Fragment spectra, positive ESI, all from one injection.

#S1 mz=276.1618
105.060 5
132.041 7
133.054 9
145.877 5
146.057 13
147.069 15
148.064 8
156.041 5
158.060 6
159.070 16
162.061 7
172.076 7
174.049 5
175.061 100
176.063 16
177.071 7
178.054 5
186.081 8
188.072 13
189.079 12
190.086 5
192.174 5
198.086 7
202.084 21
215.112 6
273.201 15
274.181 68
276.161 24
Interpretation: C16H22NO3+; most likely C16H21NO3 as [M+H]+. No structure assigned. A better scan would help confirm this. Confidence 0.75. RT 4.0 min.
Chance of each structure: 2-heptyl-1,3-dihydroxyquinolin-4-one, CCCCCCCc1c(O)c(=O)c2ccccc2n1O as [M+H]+ 0.11 | 1-hydroxy-2-(7-hydroxyheptyl)quinolin-1-ium-4-ol, OCCCCCCCc1cc(O)c2ccccc2[n+]1O as [M+H]+ 0.09 | 3-hydroxy-2-(7-hydroxyheptyl)-1H-quinolin-4-one, OCCCCCCCc1nc2ccccc2c(O)c1O as [M+H]+ (in silico) 0.09 | none of these 0.71
Peak assignments: 158.060 = C10H8NO+ | 172.076 = C11H10NO+ | 177.071 = C14H9+ (C2H13NO3 lost) | 188.072 = C11H10NO2+ (C5H12O lost) | 190.086 = C11H12NO2+ (C5H10O lost) | 192.174 = C13H22N+ (C3O3 lost) | 276.161 = C16H22NO3+ (precursor)

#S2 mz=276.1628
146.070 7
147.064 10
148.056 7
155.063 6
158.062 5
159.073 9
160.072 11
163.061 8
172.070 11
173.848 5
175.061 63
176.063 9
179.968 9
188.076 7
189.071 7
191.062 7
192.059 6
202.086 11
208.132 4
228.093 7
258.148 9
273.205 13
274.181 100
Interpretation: Best ion formula, uncertain: C16H22NO3+. A better scan would help confirm this. Much of the strong signal is not assigned to this ion. RT 4.0 min.

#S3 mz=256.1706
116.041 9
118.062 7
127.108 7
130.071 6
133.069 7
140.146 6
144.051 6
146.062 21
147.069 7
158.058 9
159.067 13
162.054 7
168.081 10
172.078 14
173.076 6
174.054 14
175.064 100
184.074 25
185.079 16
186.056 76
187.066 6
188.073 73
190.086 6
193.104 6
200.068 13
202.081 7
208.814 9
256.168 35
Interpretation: Best ion formula, uncertain: C17H22NO+. May be an in-source fragment. Much of the strong signal is not assigned to this ion. RT 4.2 min.

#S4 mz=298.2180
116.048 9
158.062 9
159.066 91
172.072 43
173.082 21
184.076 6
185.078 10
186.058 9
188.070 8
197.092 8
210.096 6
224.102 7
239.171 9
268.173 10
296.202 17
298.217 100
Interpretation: Ion formula C20H28NO+; adduct and structure open. RT 4.2 min.

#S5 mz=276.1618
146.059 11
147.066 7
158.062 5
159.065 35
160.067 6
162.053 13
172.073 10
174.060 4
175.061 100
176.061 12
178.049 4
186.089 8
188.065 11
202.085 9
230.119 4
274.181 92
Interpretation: Ion formula C16H22NO3+; adduct and structure open. A better scan would help confirm this. RT 4.1 min.

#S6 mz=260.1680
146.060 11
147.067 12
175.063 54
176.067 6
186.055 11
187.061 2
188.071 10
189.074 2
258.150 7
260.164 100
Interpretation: C16H22NO2+; most likely C16H21NO2 as [M+H]+. No structure assigned. Confidence 0.79. RT 4.3 min.
Chance of each structure for C16H21NO2 [M+H]+: 2-heptyl-3-hydroxy-4(1H)-Quinolone, CCCCCCCc1nc2ccccc2c(O)c1O 0.39 | none of these 0.61
Peak assignments: 146.060 = C9H8NO+ | 188.071 = C11H10NO2+ (C5H12 lost) | 260.164 = C16H22NO2+ (precursor)

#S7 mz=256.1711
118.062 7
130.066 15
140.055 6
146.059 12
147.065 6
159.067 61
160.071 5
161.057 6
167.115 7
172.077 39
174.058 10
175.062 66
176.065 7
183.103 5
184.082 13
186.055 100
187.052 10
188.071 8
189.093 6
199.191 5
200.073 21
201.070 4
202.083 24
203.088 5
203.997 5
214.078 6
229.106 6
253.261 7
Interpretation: Best ion formula, uncertain: C17H22NO+. Much of the strong signal is not assigned to this ion. RT 4.2 min.

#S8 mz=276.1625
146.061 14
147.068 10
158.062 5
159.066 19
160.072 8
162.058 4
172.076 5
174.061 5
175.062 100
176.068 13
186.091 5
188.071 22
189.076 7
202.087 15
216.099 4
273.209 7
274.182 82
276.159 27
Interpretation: C16H22NO3+; most likely C16H21NO3 as [M+H]+. No structure assigned. Likely class: Quinolines and derivatives. A better scan would help confirm this. Confidence 0.78. RT 4.3 min.
Chance of each structure: 2-heptyl-1,3-dihydroxyquinolin-4-one, CCCCCCCc1c(O)c(=O)c2ccccc2n1O as [M+H]+ 0.11 | 1-hydroxy-2-(7-hydroxyheptyl)quinolin-1-ium-4-ol, OCCCCCCCc1cc(O)c2ccccc2[n+]1O as [M+H]+ 0.09 | 3-hydroxy-2-(7-hydroxyheptyl)-1H-quinolin-4-one, OCCCCCCCc1nc2ccccc2c(O)c1O as [M+H]+ (in silico) 0.09 | none of these 0.71
Peak assignments: 146.061 = C9H8NO+ | 172.076 = C11H10NO+ | 186.091 = C12H12NO+ (C4H10O2 lost) | 188.071 = C11H10NO2+ (C5H12O lost) | 202.087 = C12H12NO2+ (C4H10O lost) | 276.159 = C16H22NO3+ (precursor)

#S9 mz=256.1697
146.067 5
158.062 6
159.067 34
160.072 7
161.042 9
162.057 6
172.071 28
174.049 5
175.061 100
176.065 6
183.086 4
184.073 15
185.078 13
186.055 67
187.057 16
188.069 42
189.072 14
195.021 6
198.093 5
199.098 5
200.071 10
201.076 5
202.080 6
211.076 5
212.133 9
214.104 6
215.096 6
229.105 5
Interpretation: Best ion formula, uncertain: C17H22NO+. A better scan would help confirm this. Much of the strong signal is not assigned to this ion. RT 4.0 min.

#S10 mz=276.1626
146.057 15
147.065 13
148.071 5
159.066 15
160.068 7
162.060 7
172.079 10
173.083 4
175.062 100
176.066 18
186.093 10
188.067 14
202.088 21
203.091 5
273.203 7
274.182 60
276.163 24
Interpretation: C16H22NO3+; most likely C16H21NO3 as [M+H]+. No structure assigned. A better scan would help confirm this. Confidence 0.74. RT 4.1 min.
Chance of each structure: 2-heptyl-1,3-dihydroxyquinolin-4-one, CCCCCCCc1c(O)c(=O)c2ccccc2n1O as [M+H]+ 0.10 | 1-hydroxy-2-(7-hydroxyheptyl)quinolin-1-ium-4-ol, OCCCCCCCc1cc(O)c2ccccc2[n+]1O as [M+H]+ 0.08 | 3-hydroxy-2-(7-hydroxyheptyl)-1H-quinolin-4-one, OCCCCCCCc1nc2ccccc2c(O)c1O as [M+H]+ (in silico) 0.08 | none of these 0.74
Peak assignments: 186.093 = C12H12NO+ (C4H10O2 lost) | 202.088 = C12H12NO2+ (C4H10O lost)

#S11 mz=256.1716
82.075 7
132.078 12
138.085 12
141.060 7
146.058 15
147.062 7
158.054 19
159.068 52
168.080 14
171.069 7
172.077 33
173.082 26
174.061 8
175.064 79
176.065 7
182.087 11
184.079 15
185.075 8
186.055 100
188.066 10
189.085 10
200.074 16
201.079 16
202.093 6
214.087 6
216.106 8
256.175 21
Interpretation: Likely calcium adduct ion: CaC13H28O2+. May be an in-source fragment. Confidence 0.89. RT 4.1 min.

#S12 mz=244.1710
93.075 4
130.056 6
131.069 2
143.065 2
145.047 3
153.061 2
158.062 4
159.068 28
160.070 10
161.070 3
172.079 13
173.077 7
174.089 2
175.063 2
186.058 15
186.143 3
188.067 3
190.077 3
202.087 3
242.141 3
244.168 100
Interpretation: Best structure, with high confidence: HHQ, CCCCCCCc1cc(=O)c2ccccc2[nH]1 (C16H21NO, [M+H]+). RT 4.0 min.

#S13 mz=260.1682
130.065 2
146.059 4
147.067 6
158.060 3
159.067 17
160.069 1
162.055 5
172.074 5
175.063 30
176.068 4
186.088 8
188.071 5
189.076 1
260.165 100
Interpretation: Likely calcium adduct ion: CaC15H26N+. Confidence 0.70. RT 4.0 min.

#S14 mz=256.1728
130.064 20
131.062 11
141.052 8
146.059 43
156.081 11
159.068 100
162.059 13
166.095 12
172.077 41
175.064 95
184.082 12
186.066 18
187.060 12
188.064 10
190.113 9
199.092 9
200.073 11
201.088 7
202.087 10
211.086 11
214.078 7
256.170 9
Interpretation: Best ion formula, uncertain: C17H22NO+. A better scan would help confirm this. Confidence 0.77. RT 4.0 min.
Peak assignments: 130.064 = C9H8N+ | 146.059 = C9H8NO+ | 156.081 = C11H10N+ | 172.077 = C11H10NO+ (C6H12 lost) | 256.170 = C17H22NO+ (precursor)

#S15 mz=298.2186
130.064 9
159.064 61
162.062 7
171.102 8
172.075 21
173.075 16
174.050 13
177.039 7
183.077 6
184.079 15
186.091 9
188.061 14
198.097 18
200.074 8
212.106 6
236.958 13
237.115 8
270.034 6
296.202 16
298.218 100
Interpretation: Best ion formula, uncertain: C20H28NO+. A better scan would help confirm this. Much of the strong signal is not assigned to this ion. RT 4.3 min.

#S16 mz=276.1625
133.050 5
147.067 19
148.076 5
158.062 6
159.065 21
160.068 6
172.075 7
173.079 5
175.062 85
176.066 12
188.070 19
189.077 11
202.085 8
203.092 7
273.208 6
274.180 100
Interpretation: C16H22NO3+; most likely C16H21NO3 as [M+H]+. No structure assigned. Likely class: Quinolines and derivatives. Confidence 0.88. RT 4.2 min.
Chance of each structure: 2-heptyl-1,3-dihydroxyquinolin-4-one, CCCCCCCc1c(O)c(=O)c2ccccc2n1O as [M+H]+ 0.14 | 1-hydroxy-2-(7-hydroxyheptyl)quinolin-1-ium-4-ol, OCCCCCCCc1cc(O)c2ccccc2[n+]1O as [M+H]+ 0.11 | 3-hydroxy-2-(7-hydroxyheptyl)-1H-quinolin-4-one, OCCCCCCCc1nc2ccccc2c(O)c1O as [M+H]+ (in silico) 0.11 | none of these 0.64
Peak assignments: 148.076 = C9H10NO+ | 172.075 = C11H10NO+ | 188.070 = C11H10NO2+ (C5H12O lost) | 202.085 = C12H12NO2+ (C4H10O lost)

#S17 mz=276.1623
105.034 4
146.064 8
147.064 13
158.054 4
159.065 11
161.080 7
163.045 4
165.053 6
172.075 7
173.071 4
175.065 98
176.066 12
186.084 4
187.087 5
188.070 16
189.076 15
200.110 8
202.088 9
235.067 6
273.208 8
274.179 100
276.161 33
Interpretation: Best ion formula, uncertain: C16H22NO3+. A better scan would help confirm this. RT 4.1 min.

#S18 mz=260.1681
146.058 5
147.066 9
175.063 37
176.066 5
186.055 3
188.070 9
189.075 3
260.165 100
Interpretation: C16H22NO2+; most likely C16H21NO2 as [M+H]+. No structure assigned. Confidence 0.78. RT 4.1 min.
Chance of each structure for C16H21NO2 [M+H]+: 2-heptyl-3-hydroxy-4(1H)-Quinolone, CCCCCCCc1nc2ccccc2c(O)c1O 0.25 | none of these 0.75
Peak assignments: 146.058 = C9H8NO+ | 188.070 = C11H10NO2+ (C5H12 lost) | 260.165 = C16H22NO2+ (precursor)

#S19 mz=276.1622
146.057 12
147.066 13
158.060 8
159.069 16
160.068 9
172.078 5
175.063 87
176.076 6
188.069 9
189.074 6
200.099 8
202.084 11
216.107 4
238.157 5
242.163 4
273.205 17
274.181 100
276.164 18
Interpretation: Ion formula C16H22NO3+; adduct and structure open. A better scan would help confirm this. RT 4.2 min.

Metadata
Organism: Pseudomonas aeruginosa
Acquired on: microTOF LC
Preparation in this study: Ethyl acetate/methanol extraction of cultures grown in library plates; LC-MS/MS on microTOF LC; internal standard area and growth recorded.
Extract: ethyl acetate/methanol
Strain: PA14
Genotype: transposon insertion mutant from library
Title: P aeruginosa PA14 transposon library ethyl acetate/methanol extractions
Tags: proteomics
